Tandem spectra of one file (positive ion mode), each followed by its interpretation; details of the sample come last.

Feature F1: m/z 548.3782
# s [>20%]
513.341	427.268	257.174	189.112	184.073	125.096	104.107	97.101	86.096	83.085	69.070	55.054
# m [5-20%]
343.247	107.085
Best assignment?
Mass differences fit H2O + NH3 to 513.341. Ranked ion formulas (unconfirmed): C28H54NO9+ 0.72. Assuming C28H54NO9+: fragment formulas: 513.341 C28H49O8+, 343.247 C19H35O5+, 257.174 C14H25O4+, 189.112 C9H17O4+, 125.096 C8H13O+, 107.085 C8H11+, 97.101 C7H13+, 83.085 C6H11+, 69.070 C5H9+, 55.054 C4H7+. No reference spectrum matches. It comes off at 7.4 min.

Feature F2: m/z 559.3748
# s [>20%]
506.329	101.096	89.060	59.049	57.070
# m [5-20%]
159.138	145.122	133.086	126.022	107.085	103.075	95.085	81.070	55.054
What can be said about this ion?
Fragments with one fitting formula: 159.138 C9H19O2+, 145.122 C8H17O2+, 133.086 C6H13O3+, 107.085 C8H11+, 103.075 C5H11O2+, 101.096 C6H13O+, 95.085 C7H11+, 89.060 C4H9O2+, 81.070 C6H9+, 59.049 C3H7O+, 57.070 C4H9+, 55.054 C4H7+. Ranked ion formulas (unconfirmed): C29H55N2O6S+ 0.08. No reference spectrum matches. It comes off at 7.5 min.

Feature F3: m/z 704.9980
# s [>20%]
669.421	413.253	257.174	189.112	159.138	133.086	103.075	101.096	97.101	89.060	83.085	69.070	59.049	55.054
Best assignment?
Fragments with one fitting formula: 159.138 C9H19O2+, 133.086 C6H13O3+, 103.075 C5H11O2+, 101.096 C6H13O+, 97.101 C7H13+, 89.060 C4H9O2+, 83.085 C6H11+, 69.070 C5H9+, 59.049 C3H7O+, 55.054 C4H7+. Formula: undetermined. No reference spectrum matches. It comes off at 7.8 min.

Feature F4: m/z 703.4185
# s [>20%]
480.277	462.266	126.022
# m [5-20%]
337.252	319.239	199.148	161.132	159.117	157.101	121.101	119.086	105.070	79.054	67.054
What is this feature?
Fragments with one fitting formula: 161.132 C12H17+, 159.117 C12H15+, 157.101 C12H13+, 121.101 C9H13+, 119.086 C9H11+, 105.070 C8H9+, 79.054 C6H7+, 67.054 C5H7+. Formula: undetermined. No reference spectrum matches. It comes off at 6.7 min.

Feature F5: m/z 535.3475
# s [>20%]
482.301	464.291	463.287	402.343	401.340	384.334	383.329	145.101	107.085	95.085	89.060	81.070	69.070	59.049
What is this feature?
Tentative composition C27H52NO7S+. The selected precursor is its M+1 isotope peak. It comes off at 7.7 min.

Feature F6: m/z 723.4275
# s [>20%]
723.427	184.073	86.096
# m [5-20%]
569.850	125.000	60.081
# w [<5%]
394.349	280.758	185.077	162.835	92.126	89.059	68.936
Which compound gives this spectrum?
Fragments with one fitting formula: 89.059 C4H9O2+, 86.096 C5H12N+, 60.081 C3H10N+. Formula: undetermined. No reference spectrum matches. It comes off at 7.9 min.

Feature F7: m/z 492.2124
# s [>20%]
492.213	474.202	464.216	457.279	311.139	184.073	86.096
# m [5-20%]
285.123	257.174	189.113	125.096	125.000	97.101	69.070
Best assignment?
Mass differences fit H2O to 474.202, CO to 464.216. Ranked ion formulas (unconfirmed): C27H30N3O6+ 0.79. If right, neutral C27H29N3O6, [M+H]+. Assuming C27H30N3O6+: fragment formulas: 474.202 C27H28N3O5+, 464.216 C26H30N3O5+, 311.139 C18H19N2O3+, 285.123 C16H17N2O3+, 189.113 C9H17O4+, 125.096 C8H13O+, 97.101 C7H13+, 86.096 C5H12N+, 69.070 C5H9+. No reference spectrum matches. It comes off at 6.7 min.

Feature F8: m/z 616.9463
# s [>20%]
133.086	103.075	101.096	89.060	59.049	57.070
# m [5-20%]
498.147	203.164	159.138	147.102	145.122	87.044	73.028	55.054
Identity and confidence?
Fragments with one fitting formula: 159.138 C9H19O2+, 147.102 C7H15O3+, 145.122 C8H17O2+, 133.086 C6H13O3+, 103.075 C5H11O2+, 101.096 C6H13O+, 89.060 C4H9O2+, 87.044 C4H7O2+, 73.028 C3H5O2+, 59.049 C3H7O+, 57.070 C4H9+, 55.054 C4H7+. Formula: undetermined. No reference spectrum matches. It comes off at 7.9 min.

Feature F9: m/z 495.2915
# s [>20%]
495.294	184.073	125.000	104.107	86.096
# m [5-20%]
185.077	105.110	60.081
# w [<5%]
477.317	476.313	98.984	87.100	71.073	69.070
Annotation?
Fragments with one fitting formula: 104.107 C5H14NO+, 86.096 C5H12N+, 60.081 C3H10N+. Formula: undetermined. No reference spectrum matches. It comes off at 7.2 min.

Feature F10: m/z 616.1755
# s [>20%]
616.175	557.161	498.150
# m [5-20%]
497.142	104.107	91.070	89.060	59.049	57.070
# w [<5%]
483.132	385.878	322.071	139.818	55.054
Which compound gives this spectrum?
Fragments with one fitting formula: 104.107 C5H14NO+, 89.060 C4H9O2+, 59.049 C3H7O+, 57.070 C4H9+, 55.054 C4H7+. Formula: undetermined. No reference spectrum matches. It comes off at 7.1 min.

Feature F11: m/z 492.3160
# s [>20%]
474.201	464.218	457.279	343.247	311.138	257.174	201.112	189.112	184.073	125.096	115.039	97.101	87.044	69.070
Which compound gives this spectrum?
Mass differences fit H2O + NH3 to 457.279. Ranked ion formulas (unconfirmed): C24H46NO9+ 0.58. Assuming C24H46NO9+: assigned ions: 457.279 C24H41O8+, 343.247 C19H35O5+, 257.174 C14H25O4+, 201.112 C10H17O4+, 189.112 C9H17O4+, 125.096 C8H13O+, 115.039 C5H7O3+, 97.101 C7H13+, 87.044 C4H7O2+, 69.070 C5H9+. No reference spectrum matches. It comes off at 6.7 min.

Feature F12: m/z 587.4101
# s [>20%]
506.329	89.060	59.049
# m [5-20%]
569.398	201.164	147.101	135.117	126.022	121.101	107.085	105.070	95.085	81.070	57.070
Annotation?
Fragments with one fitting formula: 147.101 C7H15O3+, 135.117 C10H15+, 121.101 C9H13+, 107.085 C8H11+, 105.070 C8H9+, 95.085 C7H11+, 89.060 C4H9O2+, 81.070 C6H9+, 59.049 C3H7O+, 57.070 C4H9+. Ranked ion formulas (unconfirmed): C31H59N2O6S+ 0.18. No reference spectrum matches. It comes off at 7.8 min.

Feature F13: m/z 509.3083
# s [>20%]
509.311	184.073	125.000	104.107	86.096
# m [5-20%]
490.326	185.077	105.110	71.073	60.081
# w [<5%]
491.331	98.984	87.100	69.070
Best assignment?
Fragments with one fitting formula: 104.107 C5H14NO+, 86.096 C5H12N+, 60.081 C3H10N+. Formula: undetermined. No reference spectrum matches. It comes off at 7.4 min.

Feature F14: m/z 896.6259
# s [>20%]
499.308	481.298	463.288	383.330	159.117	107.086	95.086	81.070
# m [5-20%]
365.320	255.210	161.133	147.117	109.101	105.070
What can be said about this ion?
Fragments with one fitting formula: 159.117 C12H15+, 147.117 C11H15+, 109.101 C8H13+, 107.086 C8H11+, 105.070 C8H9+, 95.086 C7H11+, 81.070 C6H9+. Formula: undetermined. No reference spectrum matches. It comes off at 6.9 min.

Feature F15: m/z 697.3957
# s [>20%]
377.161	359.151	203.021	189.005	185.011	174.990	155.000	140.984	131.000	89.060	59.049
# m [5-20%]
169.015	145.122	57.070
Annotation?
Fragments with one fitting formula: 145.122 C8H17O2+, 89.060 C4H9O2+, 59.049 C3H7O+, 57.070 C4H9+. Formula: undetermined. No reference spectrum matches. It comes off at 7.5 min.

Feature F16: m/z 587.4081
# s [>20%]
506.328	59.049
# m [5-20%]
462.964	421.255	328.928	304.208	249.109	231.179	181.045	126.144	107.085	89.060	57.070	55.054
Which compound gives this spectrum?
Fragments with one fitting formula: 107.085 C8H11+, 89.060 C4H9O2+, 59.049 C3H7O+, 57.070 C4H9+, 55.054 C4H7+. Formula: undetermined. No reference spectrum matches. It comes off at 8.4 min.

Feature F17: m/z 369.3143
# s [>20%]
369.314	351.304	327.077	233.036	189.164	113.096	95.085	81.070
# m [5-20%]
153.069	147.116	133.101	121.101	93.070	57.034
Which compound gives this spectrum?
Tentative composition C26H41O+. It comes off at 7.9 min.
Candidates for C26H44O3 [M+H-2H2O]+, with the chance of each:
  CCC(=O)CCC(C)C1CCC2C3CC(O)C4CC(O)CCC4(C)C3CCC12C (in silico) 8%
  CCC(=O)CCC(C)C1CCC2C3C(O)CC4CC(O)CCC4(C)C3CCC12C (in silico) 3%
  none of these 89%
Peak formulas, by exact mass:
  m/z 57.034 C3H5O+
  m/z 81.070 C6H9+
  m/z 93.070 C7H9+
  m/z 95.085 C7H11+
  m/z 113.096 C7H13O+
  m/z 121.101 C9H13+
  m/z 133.101 C10H13+
  m/z 147.116 C11H15+
  m/z 153.069 C12H9+
  m/z 189.164 C14H21+
  m/z 351.304 C26H39+ (H2O lost)
  m/z 369.314 C26H41O+ precursor

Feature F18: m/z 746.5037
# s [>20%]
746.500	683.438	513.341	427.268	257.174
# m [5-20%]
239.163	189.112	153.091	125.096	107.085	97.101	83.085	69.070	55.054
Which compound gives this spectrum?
Ranked ion formulas (unconfirmed): C39H72NO12+ 0.61. Assuming C39H72NO12+: assigned ions: 683.438 C37H63O11+, 513.341 C28H49O8+, 427.268 C23H39O7+, 257.174 C14H25O4+, 239.163 C14H23O3+, 189.112 C9H17O4+, 153.091 C9H13O2+, 125.096 C8H13O+, 107.085 C8H11+, 97.101 C7H13+, 83.085 C6H11+, 69.070 C5H9+, 55.054 C4H7+. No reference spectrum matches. It comes off at 7.9 min.

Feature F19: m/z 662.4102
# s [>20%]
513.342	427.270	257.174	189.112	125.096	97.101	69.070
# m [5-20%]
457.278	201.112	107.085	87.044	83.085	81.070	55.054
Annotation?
Tentative composition C33H60NO12+. It comes off at 7.4 min.
Peak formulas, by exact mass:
  m/z 55.054 C4H7+
  m/z 69.070 C5H9+
  m/z 81.070 C6H9+
  m/z 83.085 C6H11+
  m/z 87.044 C4H7O2+
  m/z 97.101 C7H13+
  m/z 107.085 C8H11+
  m/z 125.096 C8H13O+
  m/z 189.112 C9H17O4+
  m/z 201.112 C10H17O4+
  m/z 257.174 C14H25O4+
  m/z 427.270 C23H39O7+
  m/z 457.278 C24H41O8+
  m/z 513.342 C28H49O8+

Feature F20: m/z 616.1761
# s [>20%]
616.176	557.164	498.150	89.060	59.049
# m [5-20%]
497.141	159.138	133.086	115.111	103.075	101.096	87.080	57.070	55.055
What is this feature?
Fragments with one fitting formula: 159.138 C9H19O2+, 133.086 C6H13O3+, 115.111 C7H15O+, 103.075 C5H11O2+, 101.096 C6H13O+, 89.060 C4H9O2+, 87.080 C5H11O+, 59.049 C3H7O+, 57.070 C4H9+, 55.055 C4H7+. Ranked ion formulas (unconfirmed): C28H30N3O13+ 0.17. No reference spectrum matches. It comes off at 8.0 min.

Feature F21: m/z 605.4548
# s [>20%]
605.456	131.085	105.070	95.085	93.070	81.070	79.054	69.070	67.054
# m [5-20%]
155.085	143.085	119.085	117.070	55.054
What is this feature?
Tentative composition C40H61O4+. It comes off at 7.6 min.
Peak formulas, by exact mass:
  m/z 55.054 C4H7+
  m/z 67.054 C5H7+
  m/z 69.070 C5H9+
  m/z 79.054 C6H7+
  m/z 81.070 C6H9+
  m/z 93.070 C7H9+
  m/z 95.085 C7H11+
  m/z 105.070 C8H9+
  m/z 117.070 C9H9+
  m/z 119.085 C9H11+
  m/z 131.085 C10H11+
  m/z 143.085 C11H11+
  m/z 155.085 C12H11+
  m/z 605.456 C40H61O4+ precursor

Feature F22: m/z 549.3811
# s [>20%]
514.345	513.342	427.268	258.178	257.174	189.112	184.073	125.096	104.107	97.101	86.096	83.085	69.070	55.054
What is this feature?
Mass differences fit H2O + NH3 to 514.345. Fragments with one fitting formula: 125.096 C8H13O+, 104.107 C5H14NO+, 97.101 C7H13+, 86.096 C5H12N+, 83.085 C6H11+, 69.070 C5H9+, 55.054 C4H7+. Formula: undetermined. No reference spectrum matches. It comes off at 7.4 min.

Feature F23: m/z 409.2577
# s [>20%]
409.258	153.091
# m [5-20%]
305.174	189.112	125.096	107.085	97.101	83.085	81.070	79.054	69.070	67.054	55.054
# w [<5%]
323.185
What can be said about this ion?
Tentative composition C23H37O6+. It comes off at 6.7 min.
Peak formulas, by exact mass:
  m/z 55.054 C4H7+
  m/z 67.054 C5H7+
  m/z 69.070 C5H9+
  m/z 79.054 C6H7+
  m/z 81.070 C6H9+
  m/z 83.085 C6H11+
  m/z 97.101 C7H13+
  m/z 107.085 C8H11+
  m/z 125.096 C8H13O+
  m/z 153.091 C9H13O2+
  m/z 189.112 C9H17O4+
  m/z 305.174 C18H25O4+
  m/z 323.185 C18H27O5+ (C5H10O lost)
  m/z 409.258 C23H37O6+ precursor

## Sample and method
Source: Mus musculus
Acquired on: Q Exactive
Sample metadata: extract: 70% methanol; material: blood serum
Dataset: BAAT knockout mouse metabolome
